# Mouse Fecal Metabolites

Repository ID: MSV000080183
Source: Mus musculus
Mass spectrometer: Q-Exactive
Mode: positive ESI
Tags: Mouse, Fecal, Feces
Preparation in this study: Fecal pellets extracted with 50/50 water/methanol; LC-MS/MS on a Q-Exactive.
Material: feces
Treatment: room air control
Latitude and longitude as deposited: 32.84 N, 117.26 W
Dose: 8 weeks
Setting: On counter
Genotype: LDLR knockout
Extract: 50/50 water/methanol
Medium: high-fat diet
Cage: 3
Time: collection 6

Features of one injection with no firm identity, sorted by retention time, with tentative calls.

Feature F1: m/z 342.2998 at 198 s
342.3001: 100 <C20H40NO3+ precursor>; 121.1013: 4 <C9H13+>; 177.1275: 3 <C12H17O+>; 95.0855: 3 <C7H11+>; 200.2011: 3 <C12H26NO+>; 188.1646: 3 <C10H22NO2+>; 126.0237: 2; 109.1012: 2 <C8H13+>; 81.0700: 2 <C6H9+>; 107.0867: 2; 219.1380: 2; 219.1779: 2; 72.0810: 1 <C4H10N+>; 163.1139: 1; 83.0864: 1 <C6H11+>; 93.0708: 1 <C7H9+>; 135.1170: 1 <C10H15+>; 119.0857: 1 <C9H11+>
Identity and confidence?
Tentative composition C20H40NO3+. (p = 0.73)

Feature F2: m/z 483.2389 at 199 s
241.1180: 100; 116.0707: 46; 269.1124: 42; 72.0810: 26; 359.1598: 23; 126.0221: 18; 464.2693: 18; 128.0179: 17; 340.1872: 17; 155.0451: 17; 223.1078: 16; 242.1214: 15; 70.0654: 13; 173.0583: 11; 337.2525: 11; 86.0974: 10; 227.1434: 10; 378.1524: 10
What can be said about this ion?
By mass alone: 155.0451 C6H7N2O3+, 116.0707 C5H10NO2+, 86.0974 C5H12N+, 72.0810 C4H10N+, 70.0654 C4H8N+.

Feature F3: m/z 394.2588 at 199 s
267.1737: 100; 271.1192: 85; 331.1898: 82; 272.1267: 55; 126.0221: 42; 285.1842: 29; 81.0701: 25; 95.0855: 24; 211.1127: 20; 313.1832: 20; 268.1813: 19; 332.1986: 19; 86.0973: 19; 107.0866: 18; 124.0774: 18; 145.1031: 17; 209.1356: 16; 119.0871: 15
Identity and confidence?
C22H36NO5+; most likely C22H32O5 as [M+NH4]+. No structure assigned.

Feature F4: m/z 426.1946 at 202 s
165.0911: 100 <C10H13O2+>; 301.1792: 22 <C19H25O3+>; 203.1069: 18 <C13H15O2+>; 126.0221: 14 <C2H8NO3S+>; 283.1685: 11 <C19H23O2+>; 166.0947: 11; 177.0910: 9 <C11H13O2+>; 426.1942: 8 <C21H32NO6S+ precursor>; 149.0961: 7 <C10H13O+>; 208.0641: 7 <C7H14NO4S+>; 205.1225: 6 <C13H17O2+>; 189.0912: 6 <C12H13O2+>; 302.1823: 6; 125.0962: 5 <C8H13O+>; 273.1889: 5 <C15H29O2S+>; 97.1012: 4 <C7H13+>; 109.1012: 4 <C8H13+>
Annotation?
C21H32NO6S+; most likely C21H31NO6S as [M+H]+. No structure assigned. (p = 0.83)

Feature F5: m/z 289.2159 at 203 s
166.0863: 100; 245.1534: 23 <C16H21O2+ (loss of C3H8)>; 189.1274: 22 <C13H17O+>; 227.1432: 20 <C16H19O+ (loss of C3H10O)>; 147.1170: 19 <C11H15+>; 271.2047: 18 <C19H27O+ (loss of H2O)>; 207.1382: 16 <C13H19O2+ (loss of C6H10)>; 289.2201: 16; 81.0700: 15 <C6H9+>; 95.0856: 14 <C7H11+>; 253.1945: 14 <C19H25+ (loss of 2 H2O)>; 201.1278: 13 <C14H17O+ (loss of C5H12O)>; 93.0699: 13 <C7H9+>; 105.0700: 12 <C8H9+>; 119.0856: 11 <C9H11+>; 145.1012: 11 <C11H13+>; 131.0858: 10 <C10H11+>; 159.1168: 10 <C12H15+>
Annotation?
Composition C19H29O2+; not identified further. This scan alone may not settle the call. (p = 0.92)

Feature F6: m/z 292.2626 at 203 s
292.2628: 100 <C19H34NO+ precursor>; 91.0542: 45 <C7H7+>; 200.2012: 21 <C12H26NO+ (loss of C7H8)>; 58.0655: 12 <C3H8N+>; 229.1587: 8; 247.1689: 8; 269.1228: 7; 151.1119: 7 <C10H15O+>; 166.0887: 7; 223.1203: 6; 95.0855: 6 <C7H11+>; 167.0919: 4; 232.1257: 4; 81.0699: 4 <C6H9+>; 241.1272: 4; 105.0712: 4; 95.0491: 4 <C6H7O+>; 109.1015: 4 <C8H13+>
Annotation?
C19H34NO+; most likely C19H34NO as [M]+. No structure assigned. (p = 0.85).
Candidates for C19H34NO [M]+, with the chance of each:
C[N+](C)(CCCCCCCCCCO)Cc1ccccc1 (in silico), p=17%
none of these, p=83%

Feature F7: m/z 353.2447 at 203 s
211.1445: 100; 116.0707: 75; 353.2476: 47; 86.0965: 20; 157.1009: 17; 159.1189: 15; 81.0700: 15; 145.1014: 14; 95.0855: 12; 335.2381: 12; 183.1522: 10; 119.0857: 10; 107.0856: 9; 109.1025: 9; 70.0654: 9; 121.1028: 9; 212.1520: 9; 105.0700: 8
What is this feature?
By mass alone: 157.1009 C12H13+, 145.1014 C11H13+, 119.0857 C9H11+, 116.0707 C5H10NO2+, 107.0856 C8H11+, 105.0700 C8H9+, 95.0855 C7H11+, 86.0965 C5H12N+, 81.0700 C6H9+, 70.0654 C4H8N+.

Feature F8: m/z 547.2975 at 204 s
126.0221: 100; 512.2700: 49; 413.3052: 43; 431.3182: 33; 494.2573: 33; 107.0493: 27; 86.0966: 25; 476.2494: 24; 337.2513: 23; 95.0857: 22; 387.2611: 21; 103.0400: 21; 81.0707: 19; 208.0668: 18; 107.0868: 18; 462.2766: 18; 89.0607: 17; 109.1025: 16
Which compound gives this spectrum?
By mass alone: 103.0400 C4H7O3+, 95.0857 C7H11+, 89.0607 C4H9O2+, 86.0966 C5H12N+, 81.0707 C6H9+.

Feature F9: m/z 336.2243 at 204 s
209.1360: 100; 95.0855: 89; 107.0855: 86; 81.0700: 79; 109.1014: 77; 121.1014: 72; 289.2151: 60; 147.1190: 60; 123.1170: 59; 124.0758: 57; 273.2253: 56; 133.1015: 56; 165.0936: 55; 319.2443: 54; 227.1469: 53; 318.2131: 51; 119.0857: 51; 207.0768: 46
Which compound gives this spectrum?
Composition C20H31O4+; not identified further. The selected precursor is its M+1 isotope peak.

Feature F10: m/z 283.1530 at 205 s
205.0861: 100 <C12H13O3+ (loss of C3H10O2)>; 151.0390: 95 <C8H7O3+>; 193.0863: 80 <C11H13O3+ (loss of C4H10O2)>; 247.1326: 61 <C15H19O3+ (loss of 2 H2O)>; 206.0896: 17; 107.0492: 16 <C7H7O+>; 248.1363: 14; 194.0899: 12; 161.0961: 11 <C11H13O+>; 152.0424: 10; 175.0753: 9; 165.0548: 7 <C9H9O3+>; 219.1017: 7 <C13H15O3+ (loss of C2H8O2)>; 149.0963: 6 <C10H13O+>; 139.0411: 6; 95.0855: 5 <C7H11+>; 181.0523: 5; 73.0657: 4 <C4H9O+>
What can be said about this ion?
C15H23O5+; most likely C15H22O5 as [M+H]+. No structure assigned. (p = 0.87)

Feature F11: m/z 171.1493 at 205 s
171.1491: 100 <C9H19N2O+ precursor>; 89.0709: 86 <C3H9N2O+ (loss of C6H10)>; 72.0446: 59 <C3H6NO+ (loss of C6H13N)>; 150.0143: 34; 83.0856: 20 <C6H11+ (loss of C3H8N2O)>; 148.9770: 19; 122.0194: 17; 69.0707: 7 <C5H9+>; 130.9681: 7; 132.0055: 6; 55.0552: 5 <C4H7+>; 86.0974: 5 <C5H12N+ (loss of C4H7NO)>; 109.1027: 5; 111.1183: 5; 107.0866: 5 <C8H11+ (loss of CH8N2O)>; 111.0814: 4 <C7H11O+ (loss of C2H8N2)>; 125.9620: 4; 125.0974: 4
Annotation?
Tentatively 3-Cyclohexyl-1,1-dimethylurea, CN(C)C(=O)NC1CCCCC1 (C9H18N2O, [M+H]+). (p = 0.62).
Candidates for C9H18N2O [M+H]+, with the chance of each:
3-Cyclohexyl-1,1-dimethylurea, CN(C)C(=O)NC1CCCCC1, p=62%
none of these, p=38%

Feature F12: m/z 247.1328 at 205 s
205.0861: 100 <C12H13O3+ (loss of C3H6)>; 247.1324: 38 <C15H19O3+ precursor>; 206.0896: 15; 124.0872: 13; 161.0962: 9 <C11H13O+ (loss of C4H6O2)>; 181.0523: 8; 219.1018: 6 <C13H15O3+ (loss of C2H4)>; 228.0475: 6; 229.0519: 5; 203.1462: 4; 205.0589: 4
Identity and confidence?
Composition C15H19O3+; not identified further. This scan alone may not settle the call. (p = 0.94)

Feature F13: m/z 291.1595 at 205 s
166.0863: 100; 291.1586: 80 <C17H23O4+ precursor>; 245.1533: 77 <C16H21O2+ (loss of CH2O2)>; 227.1431: 69 <C16H19O+ (loss of CH2O2 + H2O)>; 91.0542: 40 <C7H7+>; 168.1019: 21; 81.0700: 20 <C6H9+>; 273.1530: 19; 269.1270: 18; 200.2014: 16; 107.0856: 16 <C8H11+>; 95.0855: 16 <C7H11+>; 97.0659: 15 <C6H9O+>; 185.1329: 14 <C14H17+>; 229.1586: 14 <C16H21O+ (loss of CH2O3)>; 217.1586: 14 <C15H21O+ (loss of C2H2O3)>; 105.0711: 14; 228.1499: 14 <C16H20O+•>
What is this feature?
C17H23O4+; most likely C17H22O4 as [M+H]+. No structure assigned. (p = 0.71)

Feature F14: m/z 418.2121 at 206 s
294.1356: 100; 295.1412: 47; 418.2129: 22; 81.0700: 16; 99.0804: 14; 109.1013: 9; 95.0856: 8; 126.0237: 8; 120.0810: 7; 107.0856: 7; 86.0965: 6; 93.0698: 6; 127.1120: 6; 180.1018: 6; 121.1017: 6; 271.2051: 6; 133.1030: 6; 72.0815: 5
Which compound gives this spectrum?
By mass alone: 121.1017 C9H13+, 120.0810 C8H10N+, 109.1013 C8H13+, 107.0856 C8H11+, 95.0856 C7H11+, 93.0698 C7H9+, 86.0965 C5H12N+, 81.0700 C6H9+, 72.0815 C4H10N+.

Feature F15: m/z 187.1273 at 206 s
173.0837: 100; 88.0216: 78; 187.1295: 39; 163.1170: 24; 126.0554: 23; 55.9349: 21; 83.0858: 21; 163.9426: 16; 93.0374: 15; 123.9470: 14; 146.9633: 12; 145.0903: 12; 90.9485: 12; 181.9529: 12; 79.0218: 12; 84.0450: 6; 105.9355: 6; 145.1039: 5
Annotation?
Tentative composition C9H19N2S+. The call may need more than this one scan. Much of the strong signal is not assigned to this ion.

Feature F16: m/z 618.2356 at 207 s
148.0040: 100; 395.2557: 24; 520.2709: 23 <C26H43NNaO6S+ (loss of H2O4S)>; 484.2484: 16; 502.2597: 15; 396.2593: 8; 521.2742: 7; 86.0967: 5 <C5H12N+>; 485.2526: 5; 503.2670: 4; 337.2519: 4
Which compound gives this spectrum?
Tentatively 3-Sulfocholyltaurine, CC(CCC(=O)NCCS(=O)(=O)O)C1CCC2C3C(O)CC4CC(OS(=O)(=O)O)CCC4(C)C3CC(O)C12C or a related isomer (C26H45NO10S2, [M+Na]+). Likely class: Steroids and steroid derivatives. (p = 0.52).
Candidates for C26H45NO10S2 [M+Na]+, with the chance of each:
3-Sulfocholyltaurine, CC(CCC(=O)NCCS(=O)(=O)O)C1CCC2C3C(O)CC4CC(OS(=O)(=O)O)CCC4(C)C3CC(O)C12C, p=14%
CC(CCC(=O)NCCS(=O)(=O)O)C1CCC2C3C(OS(=O)(=O)O)CC4CC(O)CCC4(C)C3CC(O)C12C, p=9%
CC(CCC(=O)NCCS(=O)(=O)O)C1CCC2C3C(OS(=O)(=O)O)C(O)C4CC(O)CCC4(C)C3CCC12C, p=7%
none of these, p=70%

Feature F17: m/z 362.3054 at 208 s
362.3052: 100 <C23H40NO2+ precursor>; 91.0542: 56 <C7H7+>; 270.2422: 21 <C16H32NO2+ (loss of C7H8)>; 327.2314: 19; 254.2474: 14 <C16H32NO+>; 58.0656: 14 <C3H8N+>; 253.1947: 11; 126.0221: 8; 109.1013: 8 <C8H13+>; 329.1737: 8; 81.0700: 7 <C6H9+>; 95.0855: 7 <C7H11+>; 345.1759: 7; 272.2577: 6 <C16H34NO2+ (loss of C7H6)>; 201.0912: 6; 159.1169: 5 <C12H15+>; 107.0855: 5 <C8H11+>; 121.1014: 5 <C9H13+>
What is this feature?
Tentatively C[N+](C)(CCCCCCCCCCCCCC(=O)O)Cc1ccccc1 or a related isomer (C23H40NO2, [M]+). (p = 0.51).
Candidates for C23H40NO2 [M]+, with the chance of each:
C[N+](C)(CCCCCCCCCCCCCC(=O)O)Cc1ccccc1, p=41%
none of these, p=59%

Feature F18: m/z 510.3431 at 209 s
120.0656: 100 <C4H10NO3+>; 126.0221: 41; 102.0550: 29 <C4H8NO2+>; 74.0603: 23 <C3H8NO+>; 337.2523: 17; 81.0701: 16 <C6H9+>; 456.3102: 15 <C28H42NO4+ (loss of 3 H2O)>; 109.1013: 14 <C8H13+>; 159.1168: 13 <C12H15+>; 107.0857: 11 <C8H11+>; 145.1014: 11 <C11H13+>; 95.0855: 11 <C7H11+>; 474.3214: 10 <C28H44NO5+ (loss of 2 H2O)>; 319.2411: 10; 161.1325: 10 <C12H17+>; 124.0428: 9; 180.1047: 9; 199.1488: 9 <C15H19+>
Annotation?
C28H48NO7+; most likely C28H47NO7 as [M+H]+. No structure assigned. Likely class: Steroids and steroid derivatives. (p = 0.84).
Candidates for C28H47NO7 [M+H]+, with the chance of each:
Thr-bMCA, CC(O)C(NC(=O)CCC(C)C1CCC2C3C(O)C(O)C4CC(O)CCC4(C)C3CCC12C)C(=O)O (in silico), p=8%
Thr-CA, CC(O)C(NC(=O)CCC(C)C1CCC2C3C(O)CC4CC(O)CCC4(C)C3CC(O)C12C)C(=O)O, p=5%
none of these, p=87%

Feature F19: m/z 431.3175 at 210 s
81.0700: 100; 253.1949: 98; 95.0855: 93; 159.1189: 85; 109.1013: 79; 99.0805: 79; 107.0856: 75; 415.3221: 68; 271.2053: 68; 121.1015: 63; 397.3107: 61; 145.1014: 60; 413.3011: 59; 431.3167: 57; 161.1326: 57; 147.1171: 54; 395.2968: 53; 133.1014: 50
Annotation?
Neutral losses: 2 H2O to 395.2968. By mass alone: 161.1326 C12H17+, 147.1171 C11H15+, 145.1014 C11H13+, 133.1014 C10H13+, 121.1015 C9H13+, 109.1013 C8H13+, 107.0856 C8H11+, 95.0855 C7H11+, 81.0700 C6H9+.

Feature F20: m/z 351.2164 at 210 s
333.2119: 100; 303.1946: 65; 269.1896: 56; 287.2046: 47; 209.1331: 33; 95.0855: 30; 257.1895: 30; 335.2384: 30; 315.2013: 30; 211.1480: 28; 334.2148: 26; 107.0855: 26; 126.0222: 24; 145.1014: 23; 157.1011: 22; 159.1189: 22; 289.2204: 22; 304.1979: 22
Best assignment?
By mass alone: 157.1011 C12H13+, 145.1014 C11H13+, 107.0855 C8H11+, 95.0855 C7H11+.

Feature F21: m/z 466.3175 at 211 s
76.0395: 100 <C2H6NO2+>; 337.2520: 83 <C24H33O+>; 412.2834: 76 <C26H38NO3+ (loss of 3 H2O)>; 430.3042: 55; 319.2413: 49 <C24H31+>; 159.1168: 45 <C12H15+>; 161.1348: 37; 139.0503: 33; 147.1170: 32 <C11H15+>; 81.0700: 31 <C6H9+>; 158.0811: 29 <C7H12NO3+>; 199.1487: 28 <C15H19+>; 99.0816: 28 <C6H11O+>; 413.2988: 27; 107.0856: 25 <C8H11+>; 338.2624: 24 <C24H34O+•>; 95.0856: 24 <C7H11+>; 209.1329: 24 <C16H17+>
Annotation?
[M+H]+ of C26H43NO6; probably glycohyocholic acid, CC(CCC(=O)NCC(=O)O)C1CCC2C3C(O)C(O)C4CC(O)CCC4(C)C3CCC12C or a near isomer. Likely class: Steroids and steroid derivatives. (p = 0.75)

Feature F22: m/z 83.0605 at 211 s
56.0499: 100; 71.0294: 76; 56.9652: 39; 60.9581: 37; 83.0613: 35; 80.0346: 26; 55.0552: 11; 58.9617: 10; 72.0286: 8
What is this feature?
Composition C4H7N2+; not identified further. This scan alone may not settle the call. Much of the strong signal is not assigned to this ion.

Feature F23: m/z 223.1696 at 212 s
223.1691: 100 <C14H23O2+ precursor>; 93.0699: 19 <C7H9+>; 155.9749: 17; 177.1637: 14 <C13H21+ (loss of CH2O2)>; 200.9726: 13; 79.0544: 12 <C6H7+>; 107.0857: 12 <C8H11+>; 81.0700: 12 <C6H9+>; 178.1227: 12; 177.9592: 11; 83.0492: 10 <C5H7O+>; 111.0442: 9 <C6H7O2+>; 67.0545: 9 <C5H7+>; 95.0858: 8 <C7H11+>; 156.9848: 6; 109.1024: 6; 69.0707: 6 <C5H9+>; 55.0551: 6 <C4H7+>
Which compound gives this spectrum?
C14H23O2+; most likely C14H22O2 as [M+H]+. No structure assigned. (p = 0.71)

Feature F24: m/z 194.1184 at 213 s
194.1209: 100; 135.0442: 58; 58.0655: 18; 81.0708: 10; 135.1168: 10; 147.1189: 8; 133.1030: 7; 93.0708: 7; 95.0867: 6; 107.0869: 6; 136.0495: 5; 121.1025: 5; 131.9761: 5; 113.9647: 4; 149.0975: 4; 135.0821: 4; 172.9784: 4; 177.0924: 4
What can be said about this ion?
Neutral losses: C3H9N to 135.0442. By mass alone: 135.1168 C10H15+, 95.0867 C7H11+, 93.0708 C7H9+, 81.0708 C6H9+, 58.0655 C3H8N+. Formula candidates: C11H16NO2+ (score 0.27, explains 50%).

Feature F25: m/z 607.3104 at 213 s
180.1019: 100 <C10H14NO2+>; 303.1693: 41 <C17H23N2O3+>; 301.1537: 36 <C17H21N2O3+>; 317.1489: 33 <C17H21N2O4+>; 124.0774: 8; 302.1575: 7; 181.1080: 6; 318.1530: 5; 86.0965: 4 <C5H12N+>
Identity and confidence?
C33H43N4O7+; most likely C33H42N4O7 as [M+H]+. No structure assigned. Likely class: Tetrapyrroles and derivatives. (p = 0.75)
